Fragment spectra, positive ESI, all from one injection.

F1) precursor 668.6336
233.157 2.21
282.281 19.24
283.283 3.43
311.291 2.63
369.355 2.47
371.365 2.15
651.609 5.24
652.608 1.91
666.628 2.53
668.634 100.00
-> Ion formula probably C45H82NO2+. A better scan would help confirm this. Confidence 0.82. Eluted at 555 s.
Peak formulas, by exact mass: 282.281: C18H36NO+ | 651.609: C45H79O2+ (loss of NH3)

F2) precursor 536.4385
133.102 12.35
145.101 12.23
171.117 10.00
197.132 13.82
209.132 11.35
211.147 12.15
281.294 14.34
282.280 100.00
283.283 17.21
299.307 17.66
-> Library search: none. Formula: undetermined. Fragments with one fitting formula: 171.117 C13H15+. Eluted at 554 s.

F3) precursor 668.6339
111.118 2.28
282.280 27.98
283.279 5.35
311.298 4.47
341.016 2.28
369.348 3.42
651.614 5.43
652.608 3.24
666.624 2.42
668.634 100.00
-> Ion formula probably C45H82NO2+. A better scan would help confirm this. Confidence 0.83. Eluted at 556 s.
Peak formulas, by exact mass: 111.118: C8H15+ | 282.280: C18H36NO+ | 668.634: C45H82NO2+ (precursor)
